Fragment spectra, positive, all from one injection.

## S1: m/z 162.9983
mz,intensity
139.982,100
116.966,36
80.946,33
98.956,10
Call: Likely inorganic or metal-containing ion. Confidence 0.80. tR 2.3 min.

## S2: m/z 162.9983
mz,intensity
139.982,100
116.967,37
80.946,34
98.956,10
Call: Likely inorganic or metal-containing ion. Confidence 0.80. tR 2.2 min.

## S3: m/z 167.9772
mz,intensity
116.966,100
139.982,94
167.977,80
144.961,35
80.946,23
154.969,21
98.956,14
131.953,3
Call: Likely inorganic or metal-containing ion. Confidence 0.80. tR 2.4 min.

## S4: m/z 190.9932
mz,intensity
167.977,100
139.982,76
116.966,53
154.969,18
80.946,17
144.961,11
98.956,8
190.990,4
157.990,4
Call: Likely inorganic or metal-containing ion. Confidence 0.80. tR 2.2 min.

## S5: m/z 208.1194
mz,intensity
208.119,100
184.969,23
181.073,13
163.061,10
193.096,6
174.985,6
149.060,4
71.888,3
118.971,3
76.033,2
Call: Neutral losses: C2H7N to 163.061. Low-mass fragments fit 163.061 C6H11O5+. Often a marker: 163.061 (hexose oxonium); isomers are possible. Formula: undetermined. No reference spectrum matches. tR 2.4 min.

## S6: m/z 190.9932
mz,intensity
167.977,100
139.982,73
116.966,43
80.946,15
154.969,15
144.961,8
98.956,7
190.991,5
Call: Likely inorganic or metal-containing ion. Confidence 0.80. tR 2.3 min.

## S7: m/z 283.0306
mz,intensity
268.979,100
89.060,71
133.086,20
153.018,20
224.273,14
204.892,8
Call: Formula: undetermined. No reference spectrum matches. tR 2.2 min.

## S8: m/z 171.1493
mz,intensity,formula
89.071,100,C3H9N2O+
171.149,92,precursor
72.045,91,C3H6NO+
148.977,31,
83.086,24,C6H11+
130.967,13,
89.940,13,
107.951,9,
55.055,9,C4H7+
125.961,8,
142.147,5,
100.112,4,C6H14N+
111.008,4,
Call: Ion C9H19N2O+, likely [M+H]+ of C9H18N2O; structure open. Confidence 0.88. tR 2.2 min.
Possible structures for C9H18N2O [M+H]+ (probability): 38% 3-Cyclohexyl-1,1-dimethylurea, CN(C)C(=O)NC1CCCCC1 | 62% other

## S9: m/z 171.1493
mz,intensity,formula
89.071,100,C3H9N2O+
171.149,96,precursor
72.045,85,C3H6NO+
148.977,40,
83.086,23,C6H11+
55.055,14,C4H7+
130.966,13,
89.940,12,
100.113,9,C6H14N+
125.961,9,
107.951,7,
111.008,5,
142.147,5,
Call: Ion C9H19N2O+, likely [M+H]+ of C9H18N2O; structure open. Confidence 0.88. tR 2.3 min.
Possible structures for C9H18N2O [M+H]+ (probability): 38% 3-Cyclohexyl-1,1-dimethylurea, CN(C)C(=O)NC1CCCCC1 | 62% other

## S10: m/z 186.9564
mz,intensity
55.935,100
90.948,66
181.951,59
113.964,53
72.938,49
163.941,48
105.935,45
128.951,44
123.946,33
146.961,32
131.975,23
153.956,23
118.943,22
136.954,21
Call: Likely inorganic or metal-containing ion. Confidence 0.80. tR 2.3 min.

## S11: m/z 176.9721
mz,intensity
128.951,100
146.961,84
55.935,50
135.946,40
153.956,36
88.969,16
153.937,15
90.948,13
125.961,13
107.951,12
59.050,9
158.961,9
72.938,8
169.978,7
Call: Likely inorganic or metal-containing ion. Confidence 0.80. tR 2.4 min.

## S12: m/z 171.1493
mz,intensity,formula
89.071,100,C3H9N2O+
171.149,86,precursor
72.045,85,C3H6NO+
148.977,36,
83.086,26,C6H11+
130.967,12,
107.951,11,
89.941,9,
55.055,9,C4H7+
125.961,8,
100.112,7,C6H14N+
142.146,5,
68.998,4,
111.008,3,
Call: Ion C9H19N2O+, likely [M+H]+ of C9H18N2O; structure open. Confidence 0.88. tR 2.4 min.
Possible structures for C9H18N2O [M+H]+ (probability): 38% 3-Cyclohexyl-1,1-dimethylurea, CN(C)C(=O)NC1CCCCC1 | 62% other

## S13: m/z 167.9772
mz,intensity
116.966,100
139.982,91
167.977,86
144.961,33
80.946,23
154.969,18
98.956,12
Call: Likely inorganic or metal-containing ion. Confidence 0.80. tR 2.1 min.

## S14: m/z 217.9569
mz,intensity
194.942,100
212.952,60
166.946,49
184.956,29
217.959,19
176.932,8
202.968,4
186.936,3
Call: Likely inorganic or metal-containing ion. Confidence 0.80. tR 2.1 min.

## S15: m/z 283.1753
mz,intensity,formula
89.060,100,C4H9O2+ (*CCOCCO)
268.978,63,
133.086,25,C6H13O3+ (*CCOCCOCCO)
266.999,14,
224.282,8,
153.018,7,
Call: [M+H]+ of C12H26O7, probably Hexaethylene glycol, OCCOCCOCCOCCOCCOCCO. Class: Organooxygen compounds. Confidence 0.87. tR 2.1 min.
Possible structures for C12H26O7 [M+H]+ (probability): 87% Hexaethylene glycol, OCCOCCOCCOCCOCCOCCO | 13% other

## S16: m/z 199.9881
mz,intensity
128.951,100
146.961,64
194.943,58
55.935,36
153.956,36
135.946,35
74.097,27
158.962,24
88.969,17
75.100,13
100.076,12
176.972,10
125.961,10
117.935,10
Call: Likely inorganic or metal-containing ion. Confidence 0.80. tR 2.3 min.

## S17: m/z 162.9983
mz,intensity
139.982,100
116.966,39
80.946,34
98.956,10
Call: Likely inorganic or metal-containing ion. Confidence 0.80. tR 2.4 min.

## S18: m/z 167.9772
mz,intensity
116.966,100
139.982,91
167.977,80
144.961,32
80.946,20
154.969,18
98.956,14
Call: Likely inorganic or metal-containing ion. Confidence 0.80. tR 2.2 min.

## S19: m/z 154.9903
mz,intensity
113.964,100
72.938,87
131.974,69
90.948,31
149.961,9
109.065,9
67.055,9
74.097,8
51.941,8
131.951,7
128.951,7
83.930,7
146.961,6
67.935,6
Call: Likely inorganic or metal-containing ion. Confidence 0.80. tR 2.2 min.

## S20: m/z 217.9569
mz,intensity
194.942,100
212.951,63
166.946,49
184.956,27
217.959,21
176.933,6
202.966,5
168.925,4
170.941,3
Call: Likely inorganic or metal-containing ion. Confidence 0.80. tR 2.4 min.

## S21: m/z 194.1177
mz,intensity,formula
194.118,100,precursor
135.044,83,C8H7O2+
58.066,27,C3H8N+
170.974,9,
141.970,8,
170.997,6,
176.108,5,C11H14NO+
149.060,4,C9H9O2+
119.937,4,
141.817,4,
136.103,3,
Call: [M]+ of C11H16NO2; best candidate, uncertain: (4-carboxyphenyl)methyl-trimethylazanium, C[N+](C)(C)Cc1ccc(C(=O)O)cc1. Confidence 0.55. tR 2.3 min.
Possible structures for C11H16NO2 [M]+ (probability): 55% (4-carboxyphenyl)methyl-trimethylazanium, C[N+](C)(C)Cc1ccc(C(=O)O)cc1 | 6% (3-carboxyphenyl)methyl-trimethylazanium, C[N+](C)(C)Cc1cccc(C(=O)O)c1 | 39% other

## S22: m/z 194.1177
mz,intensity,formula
194.118,100,precursor
135.044,79,C8H7O2+
58.066,26,C3H8N+
170.974,9,
141.971,7,
57.999,3,
Call: [M]+ of C11H16NO2; best candidate, uncertain: (4-carboxyphenyl)methyl-trimethylazanium, C[N+](C)(C)Cc1ccc(C(=O)O)cc1. Confidence 0.57. tR 2.4 min.
Possible structures for C11H16NO2 [M]+ (probability): 57% (4-carboxyphenyl)methyl-trimethylazanium, C[N+](C)(C)Cc1ccc(C(=O)O)cc1 | 6% (3-carboxyphenyl)methyl-trimethylazanium, C[N+](C)(C)Cc1cccc(C(=O)O)c1 | 37% other

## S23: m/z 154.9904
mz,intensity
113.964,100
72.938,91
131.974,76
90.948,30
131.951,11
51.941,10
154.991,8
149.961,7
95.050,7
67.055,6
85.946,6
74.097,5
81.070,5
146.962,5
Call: Likely inorganic or metal-containing ion. Confidence 0.80. tR 2.4 min.

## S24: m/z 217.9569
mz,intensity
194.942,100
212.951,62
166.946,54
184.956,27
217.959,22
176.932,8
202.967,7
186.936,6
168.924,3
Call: Likely inorganic or metal-containing ion. Confidence 0.80. tR 2.3 min.

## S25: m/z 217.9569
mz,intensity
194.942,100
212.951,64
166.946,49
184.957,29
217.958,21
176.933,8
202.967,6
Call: Likely inorganic or metal-containing ion. Confidence 0.80. tR 2.2 min.

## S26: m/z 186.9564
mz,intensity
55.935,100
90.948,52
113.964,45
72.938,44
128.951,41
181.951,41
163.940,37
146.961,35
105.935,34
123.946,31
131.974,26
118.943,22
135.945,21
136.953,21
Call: Likely inorganic or metal-containing ion. Confidence 0.80. tR 2.3 min.

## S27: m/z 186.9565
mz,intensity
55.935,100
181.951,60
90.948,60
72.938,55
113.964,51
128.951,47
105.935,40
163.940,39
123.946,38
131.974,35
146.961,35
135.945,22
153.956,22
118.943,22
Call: Likely inorganic or metal-containing ion. Confidence 0.80. tR 2.2 min.

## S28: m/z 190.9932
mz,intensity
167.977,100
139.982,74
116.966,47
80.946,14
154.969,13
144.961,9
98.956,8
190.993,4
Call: Likely inorganic or metal-containing ion. Confidence 0.80. tR 2.3 min.

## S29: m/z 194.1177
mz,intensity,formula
194.118,100,precursor
135.044,90,C8H7O2+
58.066,29,C3H8N+
170.974,8,
141.971,6,
Call: [M]+ of C11H16NO2; best candidate, uncertain: (4-carboxyphenyl)methyl-trimethylazanium, C[N+](C)(C)Cc1ccc(C(=O)O)cc1. Confidence 0.57. tR 2.1 min.
Possible structures for C11H16NO2 [M]+ (probability): 57% (4-carboxyphenyl)methyl-trimethylazanium, C[N+](C)(C)Cc1ccc(C(=O)O)cc1 | 6% (3-carboxyphenyl)methyl-trimethylazanium, C[N+](C)(C)Cc1cccc(C(=O)O)c1 | 37% other

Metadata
Organism: Desmarestia viridis
Instrument: Q Exactive HF
Preparation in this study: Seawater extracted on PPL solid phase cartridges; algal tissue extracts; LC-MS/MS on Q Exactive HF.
Setting: kelp forest site 2
Material: algal tissue extract
Data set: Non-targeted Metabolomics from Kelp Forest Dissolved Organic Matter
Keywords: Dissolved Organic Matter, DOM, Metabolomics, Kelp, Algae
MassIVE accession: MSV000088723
